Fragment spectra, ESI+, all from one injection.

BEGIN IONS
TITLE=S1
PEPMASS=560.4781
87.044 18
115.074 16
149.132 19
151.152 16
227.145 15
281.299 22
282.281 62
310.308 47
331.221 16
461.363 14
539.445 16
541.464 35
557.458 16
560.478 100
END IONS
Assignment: Low-mass fragments fit 87.044 C4H7O2+. Formula: undetermined. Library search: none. Observed at 9.0 min.

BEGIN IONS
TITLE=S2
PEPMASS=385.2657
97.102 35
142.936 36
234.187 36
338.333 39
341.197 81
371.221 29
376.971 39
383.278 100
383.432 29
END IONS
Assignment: Tentative composition C27H33N2+. A better scan would help confirm this. Observed at 10.5 min.

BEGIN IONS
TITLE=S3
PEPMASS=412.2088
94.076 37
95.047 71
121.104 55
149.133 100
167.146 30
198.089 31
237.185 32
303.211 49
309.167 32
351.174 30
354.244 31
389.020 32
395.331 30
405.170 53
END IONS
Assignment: Low-mass fragments fit 149.133 C11H17+. Formula: undetermined. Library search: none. Observed at 5.3 min.

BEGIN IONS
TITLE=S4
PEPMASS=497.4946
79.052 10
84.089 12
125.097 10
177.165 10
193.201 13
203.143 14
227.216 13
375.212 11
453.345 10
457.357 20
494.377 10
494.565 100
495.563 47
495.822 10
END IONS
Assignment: Low-mass fragments fit 125.097 C8H13O+. Formula: undetermined. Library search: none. Observed at 10.2 min.

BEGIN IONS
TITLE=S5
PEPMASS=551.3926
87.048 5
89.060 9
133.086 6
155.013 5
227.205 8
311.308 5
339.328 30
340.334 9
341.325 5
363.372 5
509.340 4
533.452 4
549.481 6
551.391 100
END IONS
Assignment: Low-mass fragments fit 89.060 C4H9O2+. Possible markers: 89.060 (polyethylene glycol unit). Formula: undetermined. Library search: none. Observed at 8.7 min.

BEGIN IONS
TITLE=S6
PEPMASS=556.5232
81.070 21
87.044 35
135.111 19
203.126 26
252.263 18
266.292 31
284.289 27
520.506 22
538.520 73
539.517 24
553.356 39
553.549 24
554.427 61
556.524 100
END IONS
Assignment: Low-mass fragments fit 87.044 C4H7O2+, 81.070 C6H9+. Formula: undetermined. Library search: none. Observed at 9.8 min.

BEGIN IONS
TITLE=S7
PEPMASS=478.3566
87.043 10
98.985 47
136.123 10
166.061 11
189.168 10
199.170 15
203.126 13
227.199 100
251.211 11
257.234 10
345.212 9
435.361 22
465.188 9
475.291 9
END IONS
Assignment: Low-mass fragments fit 87.043 C4H7O2+. Formula: undetermined. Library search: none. Observed at 8.8 min.

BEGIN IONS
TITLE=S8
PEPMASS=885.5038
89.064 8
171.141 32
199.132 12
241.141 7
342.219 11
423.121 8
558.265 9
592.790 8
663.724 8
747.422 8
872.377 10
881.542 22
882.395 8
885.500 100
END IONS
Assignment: Formula: undetermined. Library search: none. Observed at 5.1 min.

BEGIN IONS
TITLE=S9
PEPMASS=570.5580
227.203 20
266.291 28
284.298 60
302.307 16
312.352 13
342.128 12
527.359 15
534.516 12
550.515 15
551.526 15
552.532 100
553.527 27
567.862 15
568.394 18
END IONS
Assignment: Formula: undetermined. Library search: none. Observed at 9.6 min.

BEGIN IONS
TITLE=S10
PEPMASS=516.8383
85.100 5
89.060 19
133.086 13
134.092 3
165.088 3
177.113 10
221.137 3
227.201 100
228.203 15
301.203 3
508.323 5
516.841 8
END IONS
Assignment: Low-mass fragments fit 133.086 C6H13O3+, 89.060 C4H9O2+, 85.100 C6H13+. Possible markers: 89.060 (polyethylene glycol unit). Formula: undetermined. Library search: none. Observed at 6.2 min.

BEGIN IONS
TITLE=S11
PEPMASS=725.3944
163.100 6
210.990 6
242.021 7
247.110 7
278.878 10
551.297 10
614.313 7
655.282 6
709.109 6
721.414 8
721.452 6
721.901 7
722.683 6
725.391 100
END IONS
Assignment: Tentative composition C32H62NaO16+. Another ion of the same compound would help confirm this. Observed at 3.8 min.

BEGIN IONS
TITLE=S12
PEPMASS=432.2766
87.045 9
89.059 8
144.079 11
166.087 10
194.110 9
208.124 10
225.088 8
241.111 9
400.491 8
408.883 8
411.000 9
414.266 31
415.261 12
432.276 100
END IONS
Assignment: Neutral losses: H2O to 414.266. Tentative composition C25H38NO5+. A better scan would help confirm this. Observed at 3.6 min.

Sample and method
Species: Homo sapiens
Acquired on: maXis impact HD
Sample: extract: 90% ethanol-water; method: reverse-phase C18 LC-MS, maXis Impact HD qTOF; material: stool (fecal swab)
Project: American Gut Phase 1 - Metabolomics
